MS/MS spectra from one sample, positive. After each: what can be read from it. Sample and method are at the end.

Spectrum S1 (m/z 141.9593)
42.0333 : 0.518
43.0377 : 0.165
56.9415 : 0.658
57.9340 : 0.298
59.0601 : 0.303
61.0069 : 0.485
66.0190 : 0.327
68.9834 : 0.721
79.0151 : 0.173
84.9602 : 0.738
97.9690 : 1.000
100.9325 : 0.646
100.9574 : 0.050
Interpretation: Reads as inorganic or metal-containing ion. A better scan would help confirm this. Estimated probability 0.78. Elutes at 192 s.

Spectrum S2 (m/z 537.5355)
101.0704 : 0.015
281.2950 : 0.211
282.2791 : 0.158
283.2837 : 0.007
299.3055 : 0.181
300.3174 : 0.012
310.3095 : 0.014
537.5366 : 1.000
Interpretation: Likely N-[2-(hexadecanoylamino)ethyl]hexadecanamide, CCCCCCCCCCCCCCCC(=O)NCCNC(=O)CCCCCCCCCCCCCCC or a close isomer (C34H68N2O2, [M+H]+). Class: Fatty Acyls. Estimated probability 0.71. Elutes at 165 s.
Chance of each structure for C34H68N2O2 [M+H]+: N-[2-(hexadecanoylamino)ethyl]hexadecanamide, CCCCCCCCCCCCCCCC(=O)NCCNC(=O)CCCCCCCCCCCCCCC (0.71) | 2-hexyl-N-[2-(2-hexyldecanoylamino)ethyl]decanamide, CCCCCCCCC(CCCCCC)C(=O)NCCNC(=O)C(CCCCCC)CCCCCCCC (0.04) | none of these (0.25)
Annotated peaks: 537.5366: precursor | 310.3095: C20H40NO+ | 299.3055: C18H39N2O+ | 282.2791: C18H36NO+ | 281.2950: C18H37N2+ | 101.0704: C4H9N2O+

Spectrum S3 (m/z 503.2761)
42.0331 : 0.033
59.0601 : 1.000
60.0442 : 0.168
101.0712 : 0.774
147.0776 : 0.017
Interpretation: By mass alone: 101.0712 C4H9N2O+, 60.0442 C2H6NO+, 59.0601 C2H7N2+. Elutes at 160 s.

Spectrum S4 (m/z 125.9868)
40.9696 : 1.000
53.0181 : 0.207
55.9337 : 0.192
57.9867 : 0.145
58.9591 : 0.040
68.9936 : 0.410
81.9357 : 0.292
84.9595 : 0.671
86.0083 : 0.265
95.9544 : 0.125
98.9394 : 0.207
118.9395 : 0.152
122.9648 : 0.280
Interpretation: Reads as inorganic or metal-containing ion. A better scan would help confirm this. Estimated probability 0.77. Elutes at 191 s.

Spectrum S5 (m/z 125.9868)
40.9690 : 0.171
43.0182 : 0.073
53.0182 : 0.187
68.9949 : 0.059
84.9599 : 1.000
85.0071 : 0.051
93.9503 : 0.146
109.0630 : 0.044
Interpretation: Reads as inorganic or metal-containing ion. Estimated probability 0.80. Elutes at 9 s.

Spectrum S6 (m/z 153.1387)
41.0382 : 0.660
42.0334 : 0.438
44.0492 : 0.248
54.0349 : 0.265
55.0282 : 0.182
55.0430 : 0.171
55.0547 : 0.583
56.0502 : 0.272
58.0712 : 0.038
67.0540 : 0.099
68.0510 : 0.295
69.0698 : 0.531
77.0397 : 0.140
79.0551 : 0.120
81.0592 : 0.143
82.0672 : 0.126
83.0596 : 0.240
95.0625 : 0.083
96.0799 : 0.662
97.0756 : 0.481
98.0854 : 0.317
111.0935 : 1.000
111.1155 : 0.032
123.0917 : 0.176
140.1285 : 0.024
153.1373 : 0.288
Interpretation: The ion is C9H17N2+. Estimated probability 1.00. Elutes at 189 s.
Annotated peaks: 153.1373: precursor | 123.0917: C7H11N2+ (loss of C2H6) | 97.0756: C5H9N2+ (loss of C4H8) | 96.0799: C6H10N+ (loss of C3H7N) | 83.0596: C4H7N2+ (loss of C5H10) | 79.0551: C6H7+ (loss of C3H10N2) | 77.0397: C6H5+ (loss of C3H12N2) | 69.0698: C5H9+ (loss of C4H8N2) | 68.0510: C4H6N+ (loss of C5H11N) | 67.0540: C5H7+ (loss of C4H10N2) | 56.0502: C3H6N+ (loss of C6H11N) | 55.0547: C4H7+ (loss of C5H10N2) | 55.0282: C2H3N2+ (loss of C7H14) | 54.0349: C3H4N+ (loss of C6H13N) | 44.0492: C2H6N+ (loss of C7H11N) | 42.0334: C2H4N+ (loss of C7H13N) | 41.0382: C3H5+ (loss of C6H12N2)

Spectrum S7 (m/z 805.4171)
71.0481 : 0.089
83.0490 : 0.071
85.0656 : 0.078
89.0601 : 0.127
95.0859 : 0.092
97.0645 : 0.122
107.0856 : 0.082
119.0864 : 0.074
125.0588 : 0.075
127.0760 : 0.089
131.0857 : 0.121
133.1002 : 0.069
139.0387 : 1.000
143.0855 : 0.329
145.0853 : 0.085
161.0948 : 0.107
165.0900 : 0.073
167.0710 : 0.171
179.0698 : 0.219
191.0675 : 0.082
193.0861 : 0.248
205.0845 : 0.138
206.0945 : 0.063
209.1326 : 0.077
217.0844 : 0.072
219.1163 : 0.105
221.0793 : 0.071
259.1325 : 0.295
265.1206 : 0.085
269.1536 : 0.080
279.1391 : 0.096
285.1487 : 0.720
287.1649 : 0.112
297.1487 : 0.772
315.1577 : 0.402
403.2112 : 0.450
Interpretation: Ion formula probably C46H61O12+. Estimated probability 0.82. Elutes at 156 s.
Chance of each structure for C23H30O6 [2M+H]+: Citreoviridin, COc1cc(=O)oc(C=CC=CC=CC(C)=CC2(C)OC(C)C(C)(O)C2O)c1C (0.30) | Citreoviridin 1b, COc1cc(C=CC=CC=CC(C)=CC2(C)OC(C)C(C)(O)C2O)oc(=O)c1C (0.20) | none of these (0.50)
Annotated peaks: 403.2112: C23H31O6+ | 315.1577: C19H23O4+ | 297.1487: C19H21O3+ | 287.1649: C18H23O3+ | 285.1487: C18H21O3+ | 279.1391: C19H19O2+ | 269.1536: C18H21O2+ | 265.1206: C18H17O2+ | 259.1325: C16H19O3+ | 221.0793: C12H13O4+ | 219.1163: C17H15+ | 217.0844: C13H13O3+ | 209.1326: C16H17+ | 205.0845: C12H13O3+ | 193.0861: C11H13O3+ | 191.0675: C11H11O3+ | 179.0698: C10H11O3+ | 167.0710: C9H11O3+ | 165.0900: C10H13O2+ | 161.0948: C11H13O+ | 145.0853: C7H13O3+ | 143.0855: C11H11+ | 139.0387: C7H7O3+ | 133.1002: C10H13+ | 131.0857: C10H11+ | 127.0760: C7H11O2+ | 125.0588: C7H9O2+ | 119.0864: C9H11+ | 107.0856: C8H11+ | 97.0645: C6H9O+ | 95.0859: C7H11+ | 85.0656: C5H9O+ | 83.0490: C5H7O+ | 71.0481: C4H7O+

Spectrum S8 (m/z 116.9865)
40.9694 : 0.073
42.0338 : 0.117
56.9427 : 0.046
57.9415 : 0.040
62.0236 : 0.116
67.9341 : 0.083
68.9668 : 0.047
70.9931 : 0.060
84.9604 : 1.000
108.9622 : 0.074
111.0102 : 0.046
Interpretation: Reads as inorganic or metal-containing ion. Estimated probability 0.80. Elutes at 191 s.

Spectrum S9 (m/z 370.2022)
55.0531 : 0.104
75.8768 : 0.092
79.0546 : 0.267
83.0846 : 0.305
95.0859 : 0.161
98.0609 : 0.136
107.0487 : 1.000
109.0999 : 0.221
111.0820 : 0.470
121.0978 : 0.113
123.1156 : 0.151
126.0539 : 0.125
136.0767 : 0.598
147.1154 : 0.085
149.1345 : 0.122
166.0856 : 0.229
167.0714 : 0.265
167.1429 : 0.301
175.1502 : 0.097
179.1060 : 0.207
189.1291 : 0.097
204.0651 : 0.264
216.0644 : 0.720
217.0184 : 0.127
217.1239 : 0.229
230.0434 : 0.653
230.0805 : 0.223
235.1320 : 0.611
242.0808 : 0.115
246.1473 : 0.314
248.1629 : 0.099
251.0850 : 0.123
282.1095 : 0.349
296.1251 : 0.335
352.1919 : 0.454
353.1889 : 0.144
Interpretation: Losses from the precursor: H2O to 352.1919. Candidate ion formulas, none certain: C22H28NO4+, score 0.88; C17H33NNaO4S+, score 0.09. Top candidate: [M+H]+ of C22H27NO4. Assuming C22H28NO4+: fragments: 352.1919 C22H26NO3+, 296.1251 C18H18NO3+, 282.1095 C17H16NO3+, 248.1629 C15H22NO2+, 246.1473 C15H20NO2+, 242.0808 C14H12NO3+, 235.1320 C14H19O3+, 230.0805 C13H12NO3+, 230.0434 C12H8NO4+, 217.1239 C14H17O2+, 216.0644 C12H10NO3+, 204.0651 C11H10NO3+, 189.1291 C13H17O+, 179.1060 C11H15O2+, 167.1429 C11H19O+, 167.0714 C9H11O3+, 166.0856 C9H12NO2+, 147.1154 C11H15+, 136.0767 C8H10NO+, 126.0539 C6H8NO2+, 123.1156 C9H15+, 111.0820 C7H11O+, 109.0999 C8H13+, 107.0487 C7H7O+, 98.0609 C5H8NO+, 95.0859 C7H11+, 83.0846 C6H11+, 79.0546 C6H7+, 55.0531 C4H7+. Elutes at 155 s.

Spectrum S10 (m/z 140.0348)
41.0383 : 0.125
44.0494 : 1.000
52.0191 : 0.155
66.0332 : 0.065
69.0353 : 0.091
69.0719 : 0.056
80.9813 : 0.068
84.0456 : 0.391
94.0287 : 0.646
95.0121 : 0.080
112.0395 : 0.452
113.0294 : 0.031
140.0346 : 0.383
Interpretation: The ion is C6H6NO3+. Estimated probability 0.92. Elutes at 152 s.
Annotated peaks: 140.0346: precursor | 112.0395: C5H6NO2+ (loss of CO) | 95.0121: C5H3O2+ (loss of CH3NO) | 94.0287: C5H4NO+ (loss of CH2O2) | 84.0456: C4H6NO+ (loss of C2O2) | 66.0332: C4H4N+ (loss of C2H2O3) | 52.0191: C3H2N+ (loss of C3H4O3) | 41.0383: C3H5+ (loss of C3HNO3)

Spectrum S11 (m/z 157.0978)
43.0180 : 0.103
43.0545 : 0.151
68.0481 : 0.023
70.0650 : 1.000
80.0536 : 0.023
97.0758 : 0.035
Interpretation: C7H13N2O2+; most likely C7H12N2O2 as [M+H]+. No structure assigned. Estimated probability 0.82. Elutes at 28 s.
Chance of each structure for C7H12N2O2 [M+H]+: CC(=O)NC1CCCNC1=O (0.07) | 1-acetylpyrrolidine-2-carboxamide, CC(=O)N1CCCC1C(N)=O (0.04) | none of these (0.89)
Annotated peaks: 70.0650: C4H8N+ (loss of C3H5NO2) | 43.0545: C3H7+ (loss of C4H6N2O2) | 43.0180: C2H3O+ (loss of C5H10N2O)

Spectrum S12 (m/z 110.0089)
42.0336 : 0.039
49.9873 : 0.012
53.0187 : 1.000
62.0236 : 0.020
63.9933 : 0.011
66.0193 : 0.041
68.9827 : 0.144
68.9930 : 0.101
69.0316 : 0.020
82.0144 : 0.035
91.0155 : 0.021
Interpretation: Reads as inorganic or metal-containing ion. A better scan would help confirm this. Estimated probability 0.75. Elutes at 18 s.

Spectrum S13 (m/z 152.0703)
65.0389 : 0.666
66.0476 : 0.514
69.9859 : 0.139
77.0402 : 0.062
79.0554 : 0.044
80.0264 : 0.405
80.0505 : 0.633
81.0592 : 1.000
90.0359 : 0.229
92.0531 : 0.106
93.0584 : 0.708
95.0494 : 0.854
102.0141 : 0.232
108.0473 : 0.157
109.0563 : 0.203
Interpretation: C8H10NO2+; most likely C8H9NO2 as [M+H]+. No structure assigned. Estimated probability 0.98. Elutes at 64 s.
Chance of each structure for C8H9NO2 [M+H]+: N-(4-methoxyphenyl)formamide, COc1ccc(NC=O)cc1 (0.09) | 3-(1,2-dihydropyridin-6-yl)-3-oxopropanal, O=CCC(=O)C1=CC=CCN1 (0.05) | none of these (0.86)
Annotated peaks: 95.0494: C6H7O+ (loss of C2H3NO) | 80.0505: C5H6N+ (loss of C3H4O2) | 79.0554: C6H7+ (loss of C2H3NO2) | 77.0402: C6H5+ (loss of C2H5NO2) | 65.0389: C5H5+ (loss of C3H5NO2)

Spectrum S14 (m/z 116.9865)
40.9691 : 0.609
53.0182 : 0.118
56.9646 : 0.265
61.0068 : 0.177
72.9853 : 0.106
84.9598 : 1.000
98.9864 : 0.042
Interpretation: Reads as inorganic or metal-containing ion. Estimated probability 0.80. Elutes at 3 s.

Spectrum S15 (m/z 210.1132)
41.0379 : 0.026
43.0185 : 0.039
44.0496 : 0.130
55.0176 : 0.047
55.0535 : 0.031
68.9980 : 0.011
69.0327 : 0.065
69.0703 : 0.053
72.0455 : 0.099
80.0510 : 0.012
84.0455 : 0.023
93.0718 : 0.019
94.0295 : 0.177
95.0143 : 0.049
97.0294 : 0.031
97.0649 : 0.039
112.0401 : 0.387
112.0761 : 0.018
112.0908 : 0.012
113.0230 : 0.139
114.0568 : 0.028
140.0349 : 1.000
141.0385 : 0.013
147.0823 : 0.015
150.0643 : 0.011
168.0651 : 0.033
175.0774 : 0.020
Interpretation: Ion formula probably C11H16NO3+. Estimated probability 0.68. Elutes at 151 s.
Annotated peaks: 140.0349: C6H6NO3+ (loss of C5H10) | 113.0230: C5H5O3+ (loss of C6H11N) | 112.0401: C5H6NO2+ (loss of C6H10O) | 95.0143: C5H3O2+ (loss of C6H13NO) | 94.0295: C5H4NO+ (loss of C6H12O2) | 72.0455: C3H6NO+ (loss of C8H10O2) | 69.0703: C5H9+ (loss of C6H7NO3) | 69.0327: C4H5O+ (loss of C7H11NO2) | 55.0176: C3H3O+ (loss of C8H13NO2) | 44.0496: C2H6N+ (loss of C9H10O3)

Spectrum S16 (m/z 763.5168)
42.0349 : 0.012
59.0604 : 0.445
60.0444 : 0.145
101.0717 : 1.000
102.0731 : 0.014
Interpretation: By mass alone: 101.0717 C4H9N2O+, 60.0444 C2H6NO+, 59.0604 C2H7N2+. Elutes at 167 s.

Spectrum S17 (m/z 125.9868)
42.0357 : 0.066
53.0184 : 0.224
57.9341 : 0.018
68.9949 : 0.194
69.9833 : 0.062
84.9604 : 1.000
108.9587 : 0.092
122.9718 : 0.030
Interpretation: Reads as inorganic or metal-containing ion. A better scan would help confirm this. Estimated probability 0.71. Elutes at 141 s.

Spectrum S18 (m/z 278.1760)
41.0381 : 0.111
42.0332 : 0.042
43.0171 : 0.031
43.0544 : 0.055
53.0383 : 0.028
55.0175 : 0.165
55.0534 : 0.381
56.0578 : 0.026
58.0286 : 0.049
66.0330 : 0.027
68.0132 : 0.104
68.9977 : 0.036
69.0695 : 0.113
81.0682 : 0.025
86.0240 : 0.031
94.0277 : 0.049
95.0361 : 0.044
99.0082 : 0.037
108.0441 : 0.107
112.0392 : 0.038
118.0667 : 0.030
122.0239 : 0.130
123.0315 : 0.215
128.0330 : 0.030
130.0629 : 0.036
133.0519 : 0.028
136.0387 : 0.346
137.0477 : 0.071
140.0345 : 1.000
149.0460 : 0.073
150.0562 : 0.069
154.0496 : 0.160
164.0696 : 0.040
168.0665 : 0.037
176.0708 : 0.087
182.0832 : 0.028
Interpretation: Ion formula probably C16H24NO3+. Estimated probability 0.82. Elutes at 157 s.
Chance of each structure for C16H23NO3 [M+H]+: Cordypyridone B, C=CC1(C)CC(C)CC(C)C1c1c(O)ccn(O)c1=O (0.10) | CC1CC(C)C2c3c(ccn(O)c3=O)OC(C)C2(C)C1 (0.10) | Hypocrellutin A, CC1CC(C)C2c3c(ccn(O)c3=O)OC(C)(C1)C2C (0.04) | C=CCC1CC(C)CC(C)C1c1c(O)ccn(O)c1=O (0.03) | none of these (0.73)
Annotated peaks: 176.0708: C10H10NO2+ (loss of C6H14O) | 164.0696: C9H10NO2+ (loss of C7H14O) | 154.0496: C7H8NO3+ (loss of C9H16) | 150.0562: C8H8NO2+ (loss of C8H16O) | 140.0345: C6H6NO3+ (loss of C10H18) | 136.0387: C7H6NO2+ (loss of C9H18O) | 122.0239: C6H4NO2+ (loss of C10H20O) | 108.0441: C6H6NO+ (loss of C10H18O2) | 94.0277: C5H4NO+ (loss of C11H20O2) | 69.0695: C5H9+ | 68.0132: C3H2NO+ | 58.0286: C2H4NO+ | 55.0534: C4H7+ | 55.0175: C3H3O+ | 43.0544: C3H7+ | 42.0332: C2H4N+ | 41.0381: C3H5+

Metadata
Sample origin: Penicillium phoeniceum
Instrument: 6545 Q-TOF LC/MS
Extract: diluted in acetonitrile
Genotype: wild type
Strain: CBS 249.31
Time: 11 days
Medium: CY30
Title: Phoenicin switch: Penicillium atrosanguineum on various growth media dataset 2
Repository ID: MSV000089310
